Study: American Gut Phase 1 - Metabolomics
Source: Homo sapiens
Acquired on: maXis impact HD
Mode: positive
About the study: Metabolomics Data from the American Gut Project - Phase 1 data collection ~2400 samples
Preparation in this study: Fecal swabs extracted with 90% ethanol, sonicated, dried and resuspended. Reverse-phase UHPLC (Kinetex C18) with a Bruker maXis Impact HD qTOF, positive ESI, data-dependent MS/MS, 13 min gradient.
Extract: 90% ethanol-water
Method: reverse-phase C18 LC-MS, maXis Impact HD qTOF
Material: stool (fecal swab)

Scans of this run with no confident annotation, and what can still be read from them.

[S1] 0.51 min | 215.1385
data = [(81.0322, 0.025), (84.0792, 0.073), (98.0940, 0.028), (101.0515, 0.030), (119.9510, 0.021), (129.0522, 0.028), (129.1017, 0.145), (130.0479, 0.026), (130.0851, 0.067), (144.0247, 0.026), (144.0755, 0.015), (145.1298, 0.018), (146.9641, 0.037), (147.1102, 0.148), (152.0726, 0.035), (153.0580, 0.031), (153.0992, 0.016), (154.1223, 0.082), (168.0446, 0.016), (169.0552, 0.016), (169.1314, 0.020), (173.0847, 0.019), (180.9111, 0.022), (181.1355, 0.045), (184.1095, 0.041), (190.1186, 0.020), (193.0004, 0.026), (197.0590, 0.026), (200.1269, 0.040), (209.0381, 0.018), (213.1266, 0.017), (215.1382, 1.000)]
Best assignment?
C10H19N2O3+; most likely C10H18N2O3 as [M+H]+. No structure assigned.

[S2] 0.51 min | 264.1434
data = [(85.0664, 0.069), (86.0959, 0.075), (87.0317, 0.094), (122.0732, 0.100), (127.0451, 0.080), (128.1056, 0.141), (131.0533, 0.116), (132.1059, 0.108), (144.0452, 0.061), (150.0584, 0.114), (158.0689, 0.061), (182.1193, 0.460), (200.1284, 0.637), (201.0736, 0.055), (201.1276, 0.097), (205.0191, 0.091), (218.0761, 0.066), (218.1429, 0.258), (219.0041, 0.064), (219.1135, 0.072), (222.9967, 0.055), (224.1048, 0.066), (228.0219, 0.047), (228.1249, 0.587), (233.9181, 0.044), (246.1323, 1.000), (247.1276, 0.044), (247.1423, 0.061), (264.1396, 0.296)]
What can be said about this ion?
Neutral losses: H2O to 246.1323. C11H22NO6+; most likely C11H21NO6 as [M+H]+. No structure assigned. This scan alone may not settle the call. Estimated probability 0.92.
Ranked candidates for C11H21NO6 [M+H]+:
  CC(C)CC(NCC(=O)C(O)C(O)CO)C(=O)O 17%
  CC(C)CC(NCC1(O)OCC(O)C1O)C(=O)O (in silico) 5%
  none of these 78%

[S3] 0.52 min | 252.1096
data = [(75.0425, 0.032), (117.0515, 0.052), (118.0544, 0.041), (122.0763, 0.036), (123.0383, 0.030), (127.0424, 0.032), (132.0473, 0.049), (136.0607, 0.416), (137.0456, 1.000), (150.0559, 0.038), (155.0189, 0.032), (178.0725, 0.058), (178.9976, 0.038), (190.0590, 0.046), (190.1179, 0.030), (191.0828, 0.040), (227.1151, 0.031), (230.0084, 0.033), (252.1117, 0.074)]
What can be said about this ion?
Ion formula probably C10H14N5O3+. Estimated probability 0.59.

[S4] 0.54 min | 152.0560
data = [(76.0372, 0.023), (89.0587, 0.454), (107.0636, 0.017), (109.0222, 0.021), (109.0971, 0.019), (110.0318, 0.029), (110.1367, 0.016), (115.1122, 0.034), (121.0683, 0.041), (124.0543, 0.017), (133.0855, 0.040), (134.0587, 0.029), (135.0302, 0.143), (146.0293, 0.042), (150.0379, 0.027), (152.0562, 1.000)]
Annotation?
Neutral losses: NH3 to 135.0302. Composition C5H6N5O+; not identified further.

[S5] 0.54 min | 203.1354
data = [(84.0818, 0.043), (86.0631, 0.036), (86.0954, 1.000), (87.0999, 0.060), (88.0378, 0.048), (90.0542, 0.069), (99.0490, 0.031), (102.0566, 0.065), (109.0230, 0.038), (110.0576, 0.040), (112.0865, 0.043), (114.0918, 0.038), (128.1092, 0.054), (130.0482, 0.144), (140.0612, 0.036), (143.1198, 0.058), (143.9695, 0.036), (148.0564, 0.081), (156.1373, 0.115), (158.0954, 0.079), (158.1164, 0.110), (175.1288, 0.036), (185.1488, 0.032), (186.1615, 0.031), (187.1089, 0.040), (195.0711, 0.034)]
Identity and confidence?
Unassigned.

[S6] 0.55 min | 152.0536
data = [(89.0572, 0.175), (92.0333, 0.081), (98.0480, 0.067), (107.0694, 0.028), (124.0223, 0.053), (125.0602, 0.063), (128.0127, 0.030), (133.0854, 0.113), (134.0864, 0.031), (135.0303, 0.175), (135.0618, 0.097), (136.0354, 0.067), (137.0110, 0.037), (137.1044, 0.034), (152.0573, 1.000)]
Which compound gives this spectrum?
Neutral losses: C2H4 to 124.0223, C2H4O2 to 92.0333.

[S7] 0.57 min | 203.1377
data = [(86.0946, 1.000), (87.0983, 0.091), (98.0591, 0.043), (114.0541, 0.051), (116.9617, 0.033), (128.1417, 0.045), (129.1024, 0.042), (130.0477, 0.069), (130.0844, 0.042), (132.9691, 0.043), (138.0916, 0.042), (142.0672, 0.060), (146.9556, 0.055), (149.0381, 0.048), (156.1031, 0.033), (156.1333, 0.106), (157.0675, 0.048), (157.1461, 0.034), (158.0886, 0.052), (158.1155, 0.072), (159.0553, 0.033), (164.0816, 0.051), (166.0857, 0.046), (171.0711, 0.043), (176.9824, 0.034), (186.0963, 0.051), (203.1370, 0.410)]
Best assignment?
Composition C9H19N2O3+; not identified further. This scan alone may not settle the call. Some main peaks are unassigned, so the spectrum may be mixed.

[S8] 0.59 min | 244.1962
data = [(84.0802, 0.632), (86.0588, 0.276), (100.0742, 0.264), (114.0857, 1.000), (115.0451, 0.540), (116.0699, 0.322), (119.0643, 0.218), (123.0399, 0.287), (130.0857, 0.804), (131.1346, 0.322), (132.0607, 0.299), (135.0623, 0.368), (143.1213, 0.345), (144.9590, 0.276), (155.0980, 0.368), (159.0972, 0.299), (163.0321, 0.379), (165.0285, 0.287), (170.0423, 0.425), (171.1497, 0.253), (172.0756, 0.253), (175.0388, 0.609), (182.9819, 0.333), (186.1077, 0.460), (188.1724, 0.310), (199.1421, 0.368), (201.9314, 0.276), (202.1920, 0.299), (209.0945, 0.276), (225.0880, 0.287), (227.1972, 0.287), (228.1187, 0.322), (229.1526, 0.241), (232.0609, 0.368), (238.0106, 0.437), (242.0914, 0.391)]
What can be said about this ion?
No confident match or formula.

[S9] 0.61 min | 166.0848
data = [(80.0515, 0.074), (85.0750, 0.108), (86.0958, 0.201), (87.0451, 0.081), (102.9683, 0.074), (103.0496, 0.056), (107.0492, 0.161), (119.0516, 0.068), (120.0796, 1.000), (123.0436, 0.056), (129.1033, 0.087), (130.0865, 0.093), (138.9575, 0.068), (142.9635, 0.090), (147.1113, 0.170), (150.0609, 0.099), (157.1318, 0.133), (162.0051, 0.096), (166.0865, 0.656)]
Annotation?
Neutral losses: CH2O2 to 120.0796. By mass alone: 120.0796 C8H10N+, 107.0492 C7H7O+, 86.0958 C5H12N+.

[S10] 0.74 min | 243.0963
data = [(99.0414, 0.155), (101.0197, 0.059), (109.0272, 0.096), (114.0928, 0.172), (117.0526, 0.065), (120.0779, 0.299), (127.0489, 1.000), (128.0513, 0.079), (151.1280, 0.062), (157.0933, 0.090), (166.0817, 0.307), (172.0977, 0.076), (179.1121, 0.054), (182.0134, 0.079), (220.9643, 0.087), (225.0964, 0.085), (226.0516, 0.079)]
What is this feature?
C10H15N2O5+; most likely C10H14N2O5 as [M+H]+. No structure assigned. This scan alone may not settle the call. Estimated probability 0.80.
Ranked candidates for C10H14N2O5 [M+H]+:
  Thymidine, Cc1cn(C2CC(O)C(CO)O2)c(=O)[nH]c1=O 35%
  none of these 65%

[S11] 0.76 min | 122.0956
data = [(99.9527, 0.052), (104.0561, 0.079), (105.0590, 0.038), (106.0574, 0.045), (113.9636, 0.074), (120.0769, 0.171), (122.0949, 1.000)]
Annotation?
Composition C8H12N+; not identified further. This scan alone may not settle the call.

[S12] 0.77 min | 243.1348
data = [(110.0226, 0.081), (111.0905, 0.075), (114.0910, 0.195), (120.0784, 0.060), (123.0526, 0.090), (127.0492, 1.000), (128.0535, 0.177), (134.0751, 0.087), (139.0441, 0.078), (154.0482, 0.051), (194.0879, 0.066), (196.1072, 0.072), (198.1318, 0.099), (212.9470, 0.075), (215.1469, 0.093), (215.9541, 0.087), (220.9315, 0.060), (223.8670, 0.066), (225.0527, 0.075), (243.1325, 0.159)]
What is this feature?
Neutral losses: C5H7NO3 to 114.0910. Ion formula probably C11H19N2O4+. This scan alone may not settle the call. Estimated probability 0.70.

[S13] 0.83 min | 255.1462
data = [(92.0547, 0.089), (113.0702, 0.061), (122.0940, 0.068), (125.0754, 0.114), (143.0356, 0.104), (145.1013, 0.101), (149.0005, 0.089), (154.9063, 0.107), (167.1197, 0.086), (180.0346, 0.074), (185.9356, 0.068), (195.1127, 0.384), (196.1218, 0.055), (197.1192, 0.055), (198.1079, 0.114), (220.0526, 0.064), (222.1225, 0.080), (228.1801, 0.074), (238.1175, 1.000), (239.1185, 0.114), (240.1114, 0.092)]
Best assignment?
Ion formula probably C11H19N4O3+. This scan alone may not settle the call. Estimated probability 0.53.
Ranked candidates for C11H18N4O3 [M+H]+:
  NC(=O)NCCCC1NC(=O)C2CCCN2C1=O (in silico) 10%
  none of these 90%

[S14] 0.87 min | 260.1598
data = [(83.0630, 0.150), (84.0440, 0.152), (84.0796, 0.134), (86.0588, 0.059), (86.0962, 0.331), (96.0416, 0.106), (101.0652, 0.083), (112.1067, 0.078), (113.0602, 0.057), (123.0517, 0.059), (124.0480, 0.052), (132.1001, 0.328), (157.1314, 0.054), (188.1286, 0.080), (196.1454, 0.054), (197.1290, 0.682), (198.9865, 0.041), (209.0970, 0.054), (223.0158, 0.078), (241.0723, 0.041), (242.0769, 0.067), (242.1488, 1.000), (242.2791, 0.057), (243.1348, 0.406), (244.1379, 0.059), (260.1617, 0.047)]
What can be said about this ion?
Neutral losses: H2O to 242.1488. Ion formula probably C11H22N3O4+. This scan alone may not settle the call.

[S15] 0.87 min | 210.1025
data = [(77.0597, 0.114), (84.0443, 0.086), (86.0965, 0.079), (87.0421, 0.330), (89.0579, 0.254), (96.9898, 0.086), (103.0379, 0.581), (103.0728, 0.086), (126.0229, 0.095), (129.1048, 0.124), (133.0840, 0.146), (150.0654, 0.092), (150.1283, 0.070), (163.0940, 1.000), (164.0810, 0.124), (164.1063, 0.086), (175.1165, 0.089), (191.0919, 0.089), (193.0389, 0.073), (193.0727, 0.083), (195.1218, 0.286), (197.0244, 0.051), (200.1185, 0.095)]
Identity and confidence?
Unassigned.

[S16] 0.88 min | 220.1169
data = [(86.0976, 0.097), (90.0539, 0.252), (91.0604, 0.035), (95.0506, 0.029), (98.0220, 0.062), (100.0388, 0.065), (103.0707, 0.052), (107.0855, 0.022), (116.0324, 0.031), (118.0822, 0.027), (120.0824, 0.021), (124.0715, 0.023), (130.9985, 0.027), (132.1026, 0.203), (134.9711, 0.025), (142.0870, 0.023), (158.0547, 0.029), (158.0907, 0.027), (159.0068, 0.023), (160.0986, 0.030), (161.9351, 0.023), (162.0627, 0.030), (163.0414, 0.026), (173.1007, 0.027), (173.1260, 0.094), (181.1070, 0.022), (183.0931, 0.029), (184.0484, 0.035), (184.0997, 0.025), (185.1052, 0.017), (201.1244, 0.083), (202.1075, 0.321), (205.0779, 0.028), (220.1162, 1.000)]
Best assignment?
Tentatively pantothenic acid, CC(C)(CO)C(O)C(=O)NCCC(=O)O (C9H17NO5, [M+H]+).
